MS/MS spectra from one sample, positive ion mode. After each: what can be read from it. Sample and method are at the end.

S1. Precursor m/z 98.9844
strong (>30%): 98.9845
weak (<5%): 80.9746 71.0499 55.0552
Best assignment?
Composition C2H4KO2+; not identified further. Possibly formed in the source. It comes off at 19.2 min. Collision energy 30.

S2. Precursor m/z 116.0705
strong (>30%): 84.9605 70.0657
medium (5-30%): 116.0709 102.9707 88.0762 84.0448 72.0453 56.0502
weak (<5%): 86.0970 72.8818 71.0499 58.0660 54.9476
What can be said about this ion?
Likely formula C5H9NO2 ([M+H]+, ion C5H10NO2+). (p = 0.87). It comes off at 19.2 min. Collision energy 30.
Assigned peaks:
- 56.0502 = C3H6N+
- 70.0657 = C4H8N+
- 72.0453 = C3H6NO+
- 84.0448 = C4H6NO+
- 88.0762 = C4H10NO+
- 116.0709 = precursor

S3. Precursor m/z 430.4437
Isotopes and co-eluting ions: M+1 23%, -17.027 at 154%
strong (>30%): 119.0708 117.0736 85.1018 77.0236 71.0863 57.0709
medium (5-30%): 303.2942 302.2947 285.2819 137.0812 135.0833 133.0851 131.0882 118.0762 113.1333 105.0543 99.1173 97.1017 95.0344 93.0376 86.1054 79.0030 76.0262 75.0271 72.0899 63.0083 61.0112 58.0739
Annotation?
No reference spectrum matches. No confident formula. Small ions: 137.0812 C5H13O4+, 119.0708 C5H11O3+, 113.1333 C8H17+, 99.1173 C7H15+, 97.1017 C7H13+, 85.1018 C6H13+, 77.0236 C2H5O3+. It comes off at 19.2 min. Collision energy 30.

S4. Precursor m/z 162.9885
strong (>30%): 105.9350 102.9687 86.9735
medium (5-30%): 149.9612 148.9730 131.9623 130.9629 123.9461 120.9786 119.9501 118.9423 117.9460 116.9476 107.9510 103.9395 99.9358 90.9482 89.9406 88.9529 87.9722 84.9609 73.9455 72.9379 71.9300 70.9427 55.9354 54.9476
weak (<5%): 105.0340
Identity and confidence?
Likely inorganic or metal-containing ion. (p = 0.80). It comes off at 19.2 min. Collision energy 30.

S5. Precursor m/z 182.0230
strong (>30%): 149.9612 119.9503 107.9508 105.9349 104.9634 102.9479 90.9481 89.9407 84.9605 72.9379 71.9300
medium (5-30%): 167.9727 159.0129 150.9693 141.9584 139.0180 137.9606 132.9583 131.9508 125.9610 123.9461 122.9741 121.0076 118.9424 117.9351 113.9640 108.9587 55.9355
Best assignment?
Likely inorganic or metal-containing ion. (p = 0.80). It comes off at 19.2 min. Collision energy 30.

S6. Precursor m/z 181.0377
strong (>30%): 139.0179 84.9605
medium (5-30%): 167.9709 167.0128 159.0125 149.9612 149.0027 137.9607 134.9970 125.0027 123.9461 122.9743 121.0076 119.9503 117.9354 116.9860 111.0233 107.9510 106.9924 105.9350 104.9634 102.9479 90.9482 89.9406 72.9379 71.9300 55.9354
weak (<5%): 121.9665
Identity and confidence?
Likely inorganic or metal-containing ion. (p = 0.80). It comes off at 19.2 min. Collision energy 30.

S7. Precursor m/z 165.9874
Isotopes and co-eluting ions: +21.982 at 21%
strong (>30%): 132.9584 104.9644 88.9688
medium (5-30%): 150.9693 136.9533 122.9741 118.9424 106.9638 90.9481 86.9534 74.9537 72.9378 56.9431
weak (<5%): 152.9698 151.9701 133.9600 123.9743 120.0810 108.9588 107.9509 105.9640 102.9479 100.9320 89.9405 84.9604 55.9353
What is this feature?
Likely inorganic or metal-containing ion. (p = 0.80). It comes off at 19.2 min. Collision energy 30.

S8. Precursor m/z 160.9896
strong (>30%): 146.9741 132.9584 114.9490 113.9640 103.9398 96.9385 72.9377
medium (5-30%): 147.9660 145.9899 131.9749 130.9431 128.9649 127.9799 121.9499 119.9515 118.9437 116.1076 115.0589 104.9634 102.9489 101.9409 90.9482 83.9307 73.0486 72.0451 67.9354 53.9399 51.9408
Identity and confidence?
Likely inorganic or metal-containing ion. (p = 0.80). It comes off at 19.2 min. Collision energy 30.

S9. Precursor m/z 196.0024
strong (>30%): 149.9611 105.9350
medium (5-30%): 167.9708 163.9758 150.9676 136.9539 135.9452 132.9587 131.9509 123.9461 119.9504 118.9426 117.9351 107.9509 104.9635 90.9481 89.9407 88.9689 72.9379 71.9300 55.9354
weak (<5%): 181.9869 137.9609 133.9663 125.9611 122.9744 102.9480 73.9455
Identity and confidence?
Likely inorganic or metal-containing ion. (p = 0.80). It comes off at 19.2 min. Collision energy 30.

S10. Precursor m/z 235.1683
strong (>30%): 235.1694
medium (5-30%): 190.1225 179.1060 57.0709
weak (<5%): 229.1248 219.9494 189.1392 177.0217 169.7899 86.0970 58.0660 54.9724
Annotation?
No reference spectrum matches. No confident formula. Mass differences fit C4H8 to 179.1060. Small ions: 86.0970 C5H12N+. Commonly read as 86.0970 (leucine or isoleucine immonium), though other structures fit. It comes off at 19.2 min. Collision energy 30.

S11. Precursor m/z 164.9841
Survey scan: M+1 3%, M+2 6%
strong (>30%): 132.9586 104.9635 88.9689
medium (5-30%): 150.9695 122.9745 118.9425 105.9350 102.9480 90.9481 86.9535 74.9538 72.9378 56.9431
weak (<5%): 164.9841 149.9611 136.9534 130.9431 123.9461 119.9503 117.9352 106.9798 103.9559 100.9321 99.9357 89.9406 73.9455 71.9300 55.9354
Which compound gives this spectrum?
Likely inorganic or metal-containing ion. (p = 0.80). It comes off at 19.2 min. Collision energy 30.

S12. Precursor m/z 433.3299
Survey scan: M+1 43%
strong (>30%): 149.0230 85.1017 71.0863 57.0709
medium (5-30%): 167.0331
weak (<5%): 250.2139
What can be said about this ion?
Likely formula C27H44O4 ([M+H]+, ion C27H45O4+). Likely class: Benzene and substituted derivatives. (p = 0.92). It comes off at 19.3 min. Collision energy 30.
Assigned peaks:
- 57.0709 = C4H9+
- 71.0863 = C5H11+
- 85.1017 = C6H13+
- 149.0230 = C8H5O3+
Possible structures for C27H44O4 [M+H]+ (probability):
- 0.14 CC(C)CCCCCCCOC(=O)c1ccccc1C(=O)OCCCCCCC(C)C
- 0.09 2-O-decyl 1-O-nonyl benzene-1,2-dicarboxylate, CCCCCCCCCCOC(=O)c1ccccc1C(=O)OCCCCCCCCC
- 0.77 other

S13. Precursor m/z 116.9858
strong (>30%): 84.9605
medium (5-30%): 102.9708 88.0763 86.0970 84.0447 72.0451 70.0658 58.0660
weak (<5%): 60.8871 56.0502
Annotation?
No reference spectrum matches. No confident formula. Mass differences fit CH4O to 84.9605. It comes off at 19.3 min. Collision energy 30.

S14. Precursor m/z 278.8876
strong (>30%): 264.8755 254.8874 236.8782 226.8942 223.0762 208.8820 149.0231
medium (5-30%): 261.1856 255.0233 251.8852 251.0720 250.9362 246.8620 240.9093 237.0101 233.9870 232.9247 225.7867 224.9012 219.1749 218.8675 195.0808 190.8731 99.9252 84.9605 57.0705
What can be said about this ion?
Likely inorganic or metal-containing ion. (p = 0.80). It comes off at 19.3 min. Collision energy 30.

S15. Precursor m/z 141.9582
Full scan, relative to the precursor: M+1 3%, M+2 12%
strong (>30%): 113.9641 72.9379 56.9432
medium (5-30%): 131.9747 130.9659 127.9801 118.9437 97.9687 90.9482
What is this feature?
Likely inorganic or metal-containing ion. (p = 0.80). It comes off at 19.3 min. Collision energy 30.

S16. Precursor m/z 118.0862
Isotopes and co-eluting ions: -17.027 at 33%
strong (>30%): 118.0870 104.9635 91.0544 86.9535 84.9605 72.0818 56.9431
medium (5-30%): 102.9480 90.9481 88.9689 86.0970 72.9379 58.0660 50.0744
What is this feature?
Composition C5H12NO2+; not identified further. Much of the strong signal is not assigned to this ion. It comes off at 19.3 min. Collision energy 30.

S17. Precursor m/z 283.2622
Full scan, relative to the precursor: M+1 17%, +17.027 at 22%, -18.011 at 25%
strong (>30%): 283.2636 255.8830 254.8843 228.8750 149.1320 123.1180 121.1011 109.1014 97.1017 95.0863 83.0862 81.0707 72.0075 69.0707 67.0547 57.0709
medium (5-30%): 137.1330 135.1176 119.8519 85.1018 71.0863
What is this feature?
Likely formula C18H34O2 ([M+H]+, ion C18H35O2+). (p = 0.77). It comes off at 19.3 min. Collision energy 30.
Assigned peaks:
- 57.0709 = C4H9+
- 67.0547 = C5H7+
- 69.0707 = C5H9+
- 71.0863 = C5H11+
- 81.0707 = C6H9+
- 83.0862 = C6H11+
- 85.1018 = C6H13+
- 95.0863 = C7H11+
- 97.1017 = C7H13+
- 109.1014 = C8H13+
- 121.1011 = C9H13+
- 123.1180 = C9H15+
- 135.1176 = C10H15+
- 137.1330 = C10H17+
- 283.2636 = precursor

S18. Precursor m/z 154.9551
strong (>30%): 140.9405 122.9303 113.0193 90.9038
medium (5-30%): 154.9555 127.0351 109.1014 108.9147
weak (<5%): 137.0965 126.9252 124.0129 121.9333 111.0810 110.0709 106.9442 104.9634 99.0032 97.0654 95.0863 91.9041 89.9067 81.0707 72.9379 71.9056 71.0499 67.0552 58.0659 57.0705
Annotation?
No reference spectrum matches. No confident formula. Mass differences fit CH4O to 122.9303, C2H6O to 108.9147. It comes off at 19.3 min. Collision energy 30.

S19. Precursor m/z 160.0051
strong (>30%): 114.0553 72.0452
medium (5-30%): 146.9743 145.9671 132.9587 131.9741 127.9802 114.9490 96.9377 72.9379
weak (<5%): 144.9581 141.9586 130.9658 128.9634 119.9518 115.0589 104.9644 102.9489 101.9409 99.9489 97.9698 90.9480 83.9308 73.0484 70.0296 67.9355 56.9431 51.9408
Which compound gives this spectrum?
Likely inorganic or metal-containing ion. (p = 0.80). It comes off at 19.3 min. Collision energy 30.

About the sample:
Organism: Homo sapiens
Mass spectrometer: Agilent 6545 QTOF
Extract: 80% methanol
Material: breast cancer cells
Strain: MDA-MB-231
Genotype: control (empty vector)
Run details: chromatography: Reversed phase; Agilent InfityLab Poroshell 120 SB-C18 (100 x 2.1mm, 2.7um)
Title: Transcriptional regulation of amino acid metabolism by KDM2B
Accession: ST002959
